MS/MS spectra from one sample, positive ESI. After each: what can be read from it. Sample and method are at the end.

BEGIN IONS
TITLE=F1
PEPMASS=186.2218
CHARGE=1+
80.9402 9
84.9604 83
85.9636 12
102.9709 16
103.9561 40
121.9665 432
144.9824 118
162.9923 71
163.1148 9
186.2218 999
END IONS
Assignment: Best ion formula, uncertain: C12H28N+. Retention time: 321 s.

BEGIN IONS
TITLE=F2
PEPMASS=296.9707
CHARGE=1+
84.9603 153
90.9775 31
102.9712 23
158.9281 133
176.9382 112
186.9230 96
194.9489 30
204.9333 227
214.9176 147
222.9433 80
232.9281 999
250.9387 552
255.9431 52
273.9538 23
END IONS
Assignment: Likely inorganic or metal-containing ion. Retention time: 349 s.

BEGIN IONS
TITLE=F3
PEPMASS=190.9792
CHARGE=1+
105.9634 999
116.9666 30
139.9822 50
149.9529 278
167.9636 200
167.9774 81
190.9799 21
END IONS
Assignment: Likely inorganic or metal-containing ion. Retention time: 350 s.

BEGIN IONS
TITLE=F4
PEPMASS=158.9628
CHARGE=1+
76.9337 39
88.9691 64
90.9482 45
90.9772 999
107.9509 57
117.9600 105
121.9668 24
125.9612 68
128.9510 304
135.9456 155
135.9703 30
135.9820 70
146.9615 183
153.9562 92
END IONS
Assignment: Likely inorganic or metal-containing ion. Retention time: 367 s.

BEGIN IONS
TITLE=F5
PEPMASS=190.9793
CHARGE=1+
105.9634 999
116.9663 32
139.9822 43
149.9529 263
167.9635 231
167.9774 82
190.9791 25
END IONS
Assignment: Likely inorganic or metal-containing ion. Retention time: 375 s.

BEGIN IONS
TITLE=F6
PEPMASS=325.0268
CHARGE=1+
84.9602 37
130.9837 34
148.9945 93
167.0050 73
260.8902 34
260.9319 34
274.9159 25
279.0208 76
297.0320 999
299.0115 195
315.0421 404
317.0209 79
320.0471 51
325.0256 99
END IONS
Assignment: Reads as calcium adduct ion (CaC9H17O8S+). Retention time: 405 s.

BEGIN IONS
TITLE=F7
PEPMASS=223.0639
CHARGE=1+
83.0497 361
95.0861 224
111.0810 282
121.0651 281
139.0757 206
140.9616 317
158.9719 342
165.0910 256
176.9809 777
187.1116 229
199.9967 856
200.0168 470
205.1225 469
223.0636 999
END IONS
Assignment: Formula: undetermined. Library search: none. Retention time: 406 s.

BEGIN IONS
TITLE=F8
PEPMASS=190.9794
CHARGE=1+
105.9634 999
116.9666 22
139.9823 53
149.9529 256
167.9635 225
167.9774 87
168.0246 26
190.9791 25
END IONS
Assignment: Likely inorganic or metal-containing ion. Retention time: 407 s.

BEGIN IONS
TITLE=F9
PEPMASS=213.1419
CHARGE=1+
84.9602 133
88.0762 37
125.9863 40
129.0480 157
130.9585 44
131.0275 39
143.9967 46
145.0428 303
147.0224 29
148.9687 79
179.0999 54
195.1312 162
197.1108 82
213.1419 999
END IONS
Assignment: Neutral losses: H2O to 195.1312. Formula: undetermined. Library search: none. Retention time: 417 s.

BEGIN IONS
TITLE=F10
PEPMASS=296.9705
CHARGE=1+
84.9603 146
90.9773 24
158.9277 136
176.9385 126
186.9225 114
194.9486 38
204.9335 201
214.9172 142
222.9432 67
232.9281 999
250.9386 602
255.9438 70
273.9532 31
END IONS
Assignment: Likely inorganic or metal-containing ion. Retention time: 432 s.

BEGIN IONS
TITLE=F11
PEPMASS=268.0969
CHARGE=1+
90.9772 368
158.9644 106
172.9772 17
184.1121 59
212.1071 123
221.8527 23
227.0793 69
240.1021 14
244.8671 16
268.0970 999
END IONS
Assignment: Best ion formula, uncertain: C16H14NO3+. Retention time: 471 s.

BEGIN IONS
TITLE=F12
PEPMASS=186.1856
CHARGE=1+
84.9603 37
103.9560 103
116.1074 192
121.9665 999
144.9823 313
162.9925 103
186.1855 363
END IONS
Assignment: Ion C11H24NO+, likely [M+H]+ of C11H23NO; structure open. Much of the strong signal is not assigned to this ion. Retention time: 492 s.

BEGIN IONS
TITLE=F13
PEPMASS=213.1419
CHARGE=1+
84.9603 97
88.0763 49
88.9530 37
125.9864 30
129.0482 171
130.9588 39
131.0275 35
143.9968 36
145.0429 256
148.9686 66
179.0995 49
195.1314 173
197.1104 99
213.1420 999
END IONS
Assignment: Neutral losses: H2O to 195.1314. Formula: undetermined. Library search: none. Retention time: 501 s.

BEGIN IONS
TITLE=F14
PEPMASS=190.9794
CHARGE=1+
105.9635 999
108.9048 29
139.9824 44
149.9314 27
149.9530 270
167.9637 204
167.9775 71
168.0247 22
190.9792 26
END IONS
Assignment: Likely inorganic or metal-containing ion. Retention time: 517 s.

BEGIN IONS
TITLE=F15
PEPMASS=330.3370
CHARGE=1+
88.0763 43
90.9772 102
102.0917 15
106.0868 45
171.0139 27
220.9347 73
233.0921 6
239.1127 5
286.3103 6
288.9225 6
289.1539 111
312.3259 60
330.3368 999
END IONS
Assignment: The ion is C20H44NO2+. Retention time: 551 s.

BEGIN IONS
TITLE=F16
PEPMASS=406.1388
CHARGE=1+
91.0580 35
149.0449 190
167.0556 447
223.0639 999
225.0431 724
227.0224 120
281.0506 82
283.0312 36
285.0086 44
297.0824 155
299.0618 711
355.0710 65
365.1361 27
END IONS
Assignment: Likely siloxane background ion. Retention time: 578 s.

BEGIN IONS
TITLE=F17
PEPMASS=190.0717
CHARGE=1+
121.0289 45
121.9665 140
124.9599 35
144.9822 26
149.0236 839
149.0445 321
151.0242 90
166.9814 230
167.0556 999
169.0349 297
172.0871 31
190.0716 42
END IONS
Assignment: Likely siloxane background ion. Retention time: 578 s.

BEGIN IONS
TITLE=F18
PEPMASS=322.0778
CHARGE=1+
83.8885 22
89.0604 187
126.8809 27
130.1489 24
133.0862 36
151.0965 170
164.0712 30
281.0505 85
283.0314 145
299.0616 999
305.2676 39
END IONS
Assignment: Likely siloxane background ion. Retention time: 578 s.

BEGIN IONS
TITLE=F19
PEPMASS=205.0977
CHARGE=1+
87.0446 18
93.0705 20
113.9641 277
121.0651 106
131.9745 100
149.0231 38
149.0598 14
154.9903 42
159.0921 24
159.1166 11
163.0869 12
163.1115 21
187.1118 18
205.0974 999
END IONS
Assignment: Best ion formula, uncertain: C11H13N2O2+. This spectrum alone may not be enough to confirm it. Retention time: 583 s.

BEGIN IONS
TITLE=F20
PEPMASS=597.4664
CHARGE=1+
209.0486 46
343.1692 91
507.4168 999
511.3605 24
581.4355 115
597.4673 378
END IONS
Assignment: Formula candidates: C34H65N2O4S+ 0.83. If C34H65N2O4S+: peaks explained: 581.4355 C33H61N2O4S+, 507.4168 C30H55N2O4+, 343.1692 C16H27N2O4S+. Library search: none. Retention time: 598 s.

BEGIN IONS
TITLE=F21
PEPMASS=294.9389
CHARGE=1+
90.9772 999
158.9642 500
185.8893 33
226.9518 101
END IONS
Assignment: Likely inorganic or metal-containing ion. Retention time: 612 s.

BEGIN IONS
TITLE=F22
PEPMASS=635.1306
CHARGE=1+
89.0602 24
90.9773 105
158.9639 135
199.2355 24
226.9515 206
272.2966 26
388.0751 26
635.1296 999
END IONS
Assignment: Likely inorganic or metal-containing ion. Retention time: 616 s.

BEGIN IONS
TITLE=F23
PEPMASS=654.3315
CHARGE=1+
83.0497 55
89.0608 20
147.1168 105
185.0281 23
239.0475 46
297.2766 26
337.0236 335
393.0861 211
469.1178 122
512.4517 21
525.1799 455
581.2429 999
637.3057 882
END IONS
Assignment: [M+NH4]+ of C33H50O8P2; best candidate, uncertain: CC(C)(C)c1ccc(OP2(=O)OCC3(CO2)COP(=O)(Oc2ccc(C(C)(C)C)cc2C(C)(C)C)OC3)c(C(C)(C)C)c1. Retention time: 619 s.
Possible structures for C33H50O8P2 [M+NH4]+ (probability): CC(C)(C)c1ccc(OP2(=O)OCC3(CO2)COP(=O)(Oc2ccc(C(C)(C)C)cc2C(C)(C)C)OC3)c(C(C)(C)C)c1 66%; none of these 34%
Assigned peaks: 83.0497: C5H7O+; 147.1168: C11H15+; 239.0475: C11H12O4P+; 337.0236: C11H15O8P2+; 393.0861: C15H23O8P2+; 469.1178: C21H27O8P2+; 525.1799: C25H35O8P2+; 581.2429: C29H43O8P2+; 637.3057: C33H51O8P2+

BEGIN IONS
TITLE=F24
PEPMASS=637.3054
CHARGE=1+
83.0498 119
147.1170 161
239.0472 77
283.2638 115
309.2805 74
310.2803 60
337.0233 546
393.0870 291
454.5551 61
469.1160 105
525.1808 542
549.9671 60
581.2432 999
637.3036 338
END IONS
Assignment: [M+H]+ of C33H50O8P2; best candidate, uncertain: CC(C)(C)c1ccc(OP2(=O)OCC3(CO2)COP(=O)(Oc2ccc(C(C)(C)C)cc2C(C)(C)C)OC3)c(C(C)(C)C)c1. Retention time: 619 s.
Possible structures for C33H50O8P2 [M+H]+ (probability): CC(C)(C)c1ccc(OP2(=O)OCC3(CO2)COP(=O)(Oc2ccc(C(C)(C)C)cc2C(C)(C)C)OC3)c(C(C)(C)C)c1 63%; none of these 37%
Assigned peaks: 83.0498: C5H7O+; 147.1170: C11H15+; 239.0472: C11H12O4P+; 283.2638: C18H35O2+; 309.2805: C20H37O2+; 393.0870: C15H23O8P2+; 525.1808: C25H35O8P2+; 581.2432: C29H43O8P2+; 637.3036: C33H51O8P2+ precursor

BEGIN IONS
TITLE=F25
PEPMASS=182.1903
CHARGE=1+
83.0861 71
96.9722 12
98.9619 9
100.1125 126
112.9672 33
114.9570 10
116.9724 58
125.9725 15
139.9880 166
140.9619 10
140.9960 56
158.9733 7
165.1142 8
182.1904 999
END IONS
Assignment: Best ion formula, uncertain: C12H24N+. Retention time: 626 s.

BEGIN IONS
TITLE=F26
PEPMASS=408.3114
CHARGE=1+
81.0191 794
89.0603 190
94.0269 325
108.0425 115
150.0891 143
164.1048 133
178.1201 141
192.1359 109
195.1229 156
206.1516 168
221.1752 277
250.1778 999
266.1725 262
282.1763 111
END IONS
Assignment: Formula: undetermined. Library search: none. Retention time: 627 s.

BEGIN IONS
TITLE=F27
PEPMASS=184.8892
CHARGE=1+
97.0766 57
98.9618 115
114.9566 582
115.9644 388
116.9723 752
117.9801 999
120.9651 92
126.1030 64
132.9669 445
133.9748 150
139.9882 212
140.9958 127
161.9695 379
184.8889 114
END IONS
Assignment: Likely inorganic or metal-containing ion. Retention time: 634 s.

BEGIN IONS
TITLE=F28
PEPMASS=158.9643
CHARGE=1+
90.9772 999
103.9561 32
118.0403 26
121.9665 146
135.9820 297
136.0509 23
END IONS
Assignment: Likely inorganic or metal-containing ion. Retention time: 634 s.

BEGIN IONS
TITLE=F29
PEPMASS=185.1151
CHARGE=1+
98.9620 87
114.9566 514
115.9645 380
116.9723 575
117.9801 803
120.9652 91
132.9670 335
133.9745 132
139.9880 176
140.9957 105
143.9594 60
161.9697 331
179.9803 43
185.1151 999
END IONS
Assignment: Likely inorganic or metal-containing ion. Retention time: 634 s.

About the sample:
MS platform: Q Exactive
Study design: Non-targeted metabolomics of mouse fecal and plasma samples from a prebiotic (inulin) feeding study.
Run type: blank
Title: Plasma and Fecal Samples
